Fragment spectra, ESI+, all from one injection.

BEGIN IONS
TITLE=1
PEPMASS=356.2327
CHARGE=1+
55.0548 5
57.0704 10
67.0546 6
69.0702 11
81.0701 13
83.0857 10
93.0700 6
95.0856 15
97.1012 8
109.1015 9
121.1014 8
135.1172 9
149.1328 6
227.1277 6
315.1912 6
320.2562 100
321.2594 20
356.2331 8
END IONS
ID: Losses from the precursor: HCl to 320.2562. Low-mass fragments fit 149.1328 C11H17+, 135.1172 C10H15+, 121.1014 C9H13+, 109.1015 C8H13+, 97.1012 C7H13+, 95.0856 C7H11+, 93.0700 C7H9+, 83.0857 C6H11+, 81.0701 C6H9+, 69.0702 C5H9+, 67.0546 C5H7+, 57.0704 C4H9+, 55.0548 C4H7+. It comes off at 315 s.

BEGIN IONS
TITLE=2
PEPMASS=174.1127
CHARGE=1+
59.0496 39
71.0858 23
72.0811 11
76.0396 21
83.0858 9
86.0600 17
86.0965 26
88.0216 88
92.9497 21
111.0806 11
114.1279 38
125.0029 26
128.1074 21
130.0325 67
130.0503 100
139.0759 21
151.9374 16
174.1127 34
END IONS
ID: Ion C8H16NO3+, likely [M+H]+ of C8H15NO3; structure open. It comes off at 139 s.
Fragment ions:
59.0496: C3H7O+
71.0858: C5H11+
72.0811: C4H10N+
76.0396: C2H6NO2+
83.0858: C6H11+
86.0600: C4H8NO+
86.0965: C5H12N+
111.0806: C7H11O+
128.1074: C7H14NO+
130.0503: C5H8NO3+
139.0759: C8H11O2+
174.1127: precursor

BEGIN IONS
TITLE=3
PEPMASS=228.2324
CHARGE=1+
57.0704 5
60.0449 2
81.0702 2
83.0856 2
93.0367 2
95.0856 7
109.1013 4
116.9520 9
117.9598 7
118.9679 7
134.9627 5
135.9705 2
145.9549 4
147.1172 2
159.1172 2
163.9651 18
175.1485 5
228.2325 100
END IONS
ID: Tentative composition C14H30NO+. This spectrum alone may not be enough to confirm it. It comes off at 325 s.

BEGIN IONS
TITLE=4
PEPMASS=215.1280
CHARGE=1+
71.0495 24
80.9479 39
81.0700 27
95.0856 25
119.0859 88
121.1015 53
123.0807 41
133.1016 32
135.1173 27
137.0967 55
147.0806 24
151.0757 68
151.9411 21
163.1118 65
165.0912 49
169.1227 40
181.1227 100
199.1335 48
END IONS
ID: Composition C11H19O4+; not identified further. It comes off at 184 s.
Fragment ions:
71.0495: C4H7O+
81.0700: C6H9+
95.0856: C7H11+
119.0859: C9H11+
121.1015: C9H13+
123.0807: C8H11O+
133.1016: C10H13+
135.1173: C10H15+
137.0967: C9H13O+
147.0806: C10H11O+
151.0757: C9H11O2+
165.0912: C10H13O2+
169.1227: C10H17O2+

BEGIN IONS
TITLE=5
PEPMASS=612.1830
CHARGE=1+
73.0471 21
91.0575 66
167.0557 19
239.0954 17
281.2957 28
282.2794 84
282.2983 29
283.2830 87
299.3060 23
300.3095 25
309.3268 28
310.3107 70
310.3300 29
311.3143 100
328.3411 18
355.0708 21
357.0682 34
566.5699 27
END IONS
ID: No confident match or formula. It comes off at 441 s.

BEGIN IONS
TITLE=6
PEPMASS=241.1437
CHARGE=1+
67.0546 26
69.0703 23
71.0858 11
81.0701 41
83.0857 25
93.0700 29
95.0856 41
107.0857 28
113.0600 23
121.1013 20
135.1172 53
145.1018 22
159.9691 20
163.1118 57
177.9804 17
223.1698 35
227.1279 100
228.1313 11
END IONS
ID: Ion C13H21O4+, likely [M+H]+ of C13H20O4; structure open. It comes off at 253 s.
Fragment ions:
67.0546: C5H7+
69.0703: C5H9+
71.0858: C5H11+
81.0701: C6H9+
83.0857: C6H11+
93.0700: C7H9+
95.0856: C7H11+
107.0857: C8H11+
113.0600: C6H9O2+
121.1013: C9H13+
135.1172: C10H15+
145.1018: C11H13+
163.1118: C11H15O+
227.1279: C12H19O4+

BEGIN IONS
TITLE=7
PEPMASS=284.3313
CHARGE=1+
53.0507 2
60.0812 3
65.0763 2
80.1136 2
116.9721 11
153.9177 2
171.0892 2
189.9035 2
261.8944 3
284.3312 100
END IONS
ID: Tentative composition C19H42N+. It comes off at 392 s.

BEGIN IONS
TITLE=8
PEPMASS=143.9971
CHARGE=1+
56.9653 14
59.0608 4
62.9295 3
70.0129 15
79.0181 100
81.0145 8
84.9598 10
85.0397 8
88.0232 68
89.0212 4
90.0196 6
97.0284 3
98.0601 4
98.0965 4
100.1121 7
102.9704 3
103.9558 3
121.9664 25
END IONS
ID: Low-mass fragments fit 79.0181 C5H3O+. It comes off at 283 s.

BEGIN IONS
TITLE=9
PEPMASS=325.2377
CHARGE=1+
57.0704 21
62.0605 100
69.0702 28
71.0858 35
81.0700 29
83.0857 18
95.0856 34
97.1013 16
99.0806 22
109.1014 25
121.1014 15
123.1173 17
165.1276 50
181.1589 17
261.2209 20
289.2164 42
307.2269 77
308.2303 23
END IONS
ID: Ion C19H33O4+, likely [M+H]+ of C19H32O4; structure open. It comes off at 337 s.
Fragment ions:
57.0704: C4H9+
69.0702: C5H9+
71.0858: C5H11+
81.0700: C6H9+
83.0857: C6H11+
95.0856: C7H11+
97.1013: C7H13+
99.0806: C6H11O+
109.1014: C8H13+
121.1014: C9H13+
123.1173: C9H15+
165.1276: C11H17O+
181.1589: C12H21O+
261.2209: C18H29O+
289.2164: C19H29O2+
307.2269: C19H31O3+

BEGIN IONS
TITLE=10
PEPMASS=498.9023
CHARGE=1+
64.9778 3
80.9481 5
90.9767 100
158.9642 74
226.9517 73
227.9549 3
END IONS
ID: Likely salt cluster ion: C7H3O10F6Na6+. It comes off at 464 s.

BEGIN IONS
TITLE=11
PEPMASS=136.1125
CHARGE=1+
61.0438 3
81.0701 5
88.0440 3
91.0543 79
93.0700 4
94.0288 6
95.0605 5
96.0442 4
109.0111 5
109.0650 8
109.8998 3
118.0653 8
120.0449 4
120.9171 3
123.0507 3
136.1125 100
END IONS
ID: Tentative composition C9H14N+. This spectrum alone may not be enough to confirm it. It comes off at 527 s.
Fragment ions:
81.0701: C6H9+
91.0543: C7H7+
93.0700: C7H9+
136.1125: precursor

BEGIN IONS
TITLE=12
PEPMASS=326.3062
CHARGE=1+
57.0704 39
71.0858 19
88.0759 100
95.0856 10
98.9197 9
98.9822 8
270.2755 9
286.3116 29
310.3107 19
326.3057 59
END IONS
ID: Ion C20H40NO2+, likely [M+H]+ of C20H39NO2; structure open. It comes off at 349 s.
Fragment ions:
57.0704: C4H9+
71.0858: C5H11+
88.0759: C4H10NO+
95.0856: C7H11+
326.3057: precursor
Chance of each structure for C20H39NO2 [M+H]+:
1-(3-hydroxypyrrolidin-1-yl)hexadecan-1-one, CCCCCCCCCCCCCCCC(=O)N1CCC(O)C1, p=16%
none of these, p=84%

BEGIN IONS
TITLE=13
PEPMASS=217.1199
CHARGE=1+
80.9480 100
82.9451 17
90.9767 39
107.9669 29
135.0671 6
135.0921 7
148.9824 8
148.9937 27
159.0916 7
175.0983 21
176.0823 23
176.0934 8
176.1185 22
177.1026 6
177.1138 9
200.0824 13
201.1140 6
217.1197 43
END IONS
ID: Tentative composition C10H13N6+. This spectrum alone may not be enough to confirm it. Some main peaks are unassigned, so the spectrum may be mixed. It comes off at 418 s.

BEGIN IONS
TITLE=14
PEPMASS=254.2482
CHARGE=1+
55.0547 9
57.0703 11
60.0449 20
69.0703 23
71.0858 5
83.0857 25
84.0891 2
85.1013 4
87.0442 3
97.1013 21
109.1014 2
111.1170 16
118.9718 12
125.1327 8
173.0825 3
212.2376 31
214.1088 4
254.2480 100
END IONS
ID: Ion C16H32NO+, likely [M+H]+ of C16H31NO; structure open. It comes off at 417 s.
Fragment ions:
55.0547: C4H7+
57.0703: C4H9+
60.0449: C2H6NO+
69.0703: C5H9+
71.0858: C5H11+
83.0857: C6H11+
85.1013: C6H13+
97.1013: C7H13+
109.1014: C8H13+
111.1170: C8H15+
125.1327: C9H17+
212.2376: C14H30N+
254.2480: precursor

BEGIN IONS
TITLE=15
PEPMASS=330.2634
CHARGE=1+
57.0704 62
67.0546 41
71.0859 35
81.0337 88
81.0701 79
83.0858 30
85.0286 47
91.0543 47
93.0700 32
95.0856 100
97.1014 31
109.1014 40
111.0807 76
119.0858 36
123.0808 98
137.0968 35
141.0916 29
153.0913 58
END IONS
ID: Formula candidates: C18H36NO4+ 0.69. Under C18H36NO4+: main product ions: 153.0913 C9H13O2+, 141.0916 C8H13O2+, 137.0968 C9H13O+, 123.0808 C8H11O+, 119.0858 C9H11+, 111.0807 C7H11O+, 109.1014 C8H13+, 97.1014 C7H13+, 95.0856 C7H11+, 93.0700 C7H9+, 91.0543 C7H7+, 85.0286 C4H5O2+, 83.0858 C6H11+, 81.0701 C6H9+, 81.0337 C5H5O+, 71.0859 C5H11+, 67.0546 C5H7+, 57.0704 C4H9+. It comes off at 331 s.

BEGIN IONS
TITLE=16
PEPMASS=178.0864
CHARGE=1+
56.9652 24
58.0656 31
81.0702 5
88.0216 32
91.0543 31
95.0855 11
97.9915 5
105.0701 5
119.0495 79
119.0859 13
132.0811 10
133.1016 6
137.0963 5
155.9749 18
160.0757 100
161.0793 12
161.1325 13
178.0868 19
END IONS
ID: Ion C10H12NO2+, likely [M+H]+ of C10H11NO2; structure open. It comes off at 201 s.
Fragment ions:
58.0656: C3H8N+
81.0702: C6H9+
91.0543: C7H7+
95.0855: C7H11+
105.0701: C8H9+
119.0495: C8H7O+
119.0859: C9H11+
132.0811: C9H10N+
160.0757: C10H10NO+
178.0868: precursor
Chance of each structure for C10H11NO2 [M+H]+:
1,2-Dehydrosalsolinol, CC1=NCCc2cc(O)c(O)cc21, p=9%
CN1CC23CC1C=CC2=CC(=O)O3, p=5%
Cc1nc2cc(C)c(CO)cc2o1 (in silico), p=3%
none of these, p=83%

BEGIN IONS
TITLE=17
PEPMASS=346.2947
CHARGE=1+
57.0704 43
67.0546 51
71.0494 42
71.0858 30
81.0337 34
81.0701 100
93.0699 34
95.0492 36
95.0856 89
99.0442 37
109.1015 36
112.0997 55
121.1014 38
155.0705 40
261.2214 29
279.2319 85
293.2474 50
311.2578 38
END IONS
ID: Tentative composition C19H40NO4+. It comes off at 328 s.
Fragment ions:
57.0704: C4H9+
67.0546: C5H7+
71.0494: C4H7O+
71.0858: C5H11+
81.0337: C5H5O+
81.0701: C6H9+
93.0699: C7H9+
95.0492: C6H7O+
95.0856: C7H11+
99.0442: C5H7O2+
109.1015: C8H13+
121.1014: C9H13+
155.0705: C8H11O3+
261.2214: C18H29O+
279.2319: C18H31O2+
293.2474: C19H33O2+
311.2578: C19H35O3+

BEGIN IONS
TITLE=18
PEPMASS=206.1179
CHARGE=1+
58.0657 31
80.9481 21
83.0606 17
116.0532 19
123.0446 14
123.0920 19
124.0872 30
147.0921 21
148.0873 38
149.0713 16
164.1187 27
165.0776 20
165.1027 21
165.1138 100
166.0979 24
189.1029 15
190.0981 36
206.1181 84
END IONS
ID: Tentative composition C12H16NO2+. It comes off at 448 s.

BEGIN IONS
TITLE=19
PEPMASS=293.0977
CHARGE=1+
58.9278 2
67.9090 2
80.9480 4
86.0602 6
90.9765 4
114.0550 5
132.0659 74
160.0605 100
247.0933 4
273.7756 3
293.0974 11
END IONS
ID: [M+H]+ of C10H16N2O8; probably EDTA, O=C(O)CN(CCN(CC(=O)O)CC(=O)O)CC(=O)O or a near isomer. Likely class: Carboxylic acids and derivatives. It comes off at 493 s.
Fragment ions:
86.0602: C4H8NO+
114.0550: C5H8NO2+
132.0659: C5H10NO3+
160.0605: C6H10NO4+
247.0933: C9H15N2O6+
293.0974: precursor
Chance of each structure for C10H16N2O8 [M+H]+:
EDTA, O=C(O)CN(CCN(CC(=O)O)CC(=O)O)CC(=O)O, p=47%
none of these, p=53%

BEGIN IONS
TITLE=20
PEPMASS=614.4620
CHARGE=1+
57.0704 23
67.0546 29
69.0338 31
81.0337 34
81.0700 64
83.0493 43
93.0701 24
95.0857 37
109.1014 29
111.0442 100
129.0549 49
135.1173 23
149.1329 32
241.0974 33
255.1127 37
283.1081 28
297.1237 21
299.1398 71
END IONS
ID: Low-mass fragments fit 149.1329 C11H17+, 135.1173 C10H15+, 129.0549 C6H9O3+, 111.0442 C6H7O2+, 109.1014 C8H13+, 95.0857 C7H11+, 93.0701 C7H9+, 83.0493 C5H7O+, 81.0700 C6H9+, 81.0337 C5H5O+, 69.0338 C4H5O+, 67.0546 C5H7+, 57.0704 C4H9+. It comes off at 356 s.

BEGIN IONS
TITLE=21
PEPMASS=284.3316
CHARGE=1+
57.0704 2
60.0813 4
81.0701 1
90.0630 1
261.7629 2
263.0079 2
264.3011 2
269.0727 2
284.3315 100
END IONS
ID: Composition C19H42N+; not identified further. It comes off at 350 s.

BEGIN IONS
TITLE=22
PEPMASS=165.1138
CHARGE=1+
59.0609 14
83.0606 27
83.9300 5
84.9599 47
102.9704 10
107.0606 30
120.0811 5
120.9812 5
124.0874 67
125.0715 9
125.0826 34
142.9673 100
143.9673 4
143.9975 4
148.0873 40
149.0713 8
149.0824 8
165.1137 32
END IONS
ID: Tentative composition C8H13N4+. It comes off at 466 s.
Fragment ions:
59.0609: C2H7N2+
83.0606: C4H7N2+
107.0606: C6H7N2+
124.0874: C6H10N3+
125.0826: C5H9N4+
148.0873: C8H10N3+
149.0824: C7H9N4+
165.1137: precursor

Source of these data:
Organism or sample type: Mus musculus
Instrument: Q Exactive
Time: 10 weeks
Material: blood plasma
Project: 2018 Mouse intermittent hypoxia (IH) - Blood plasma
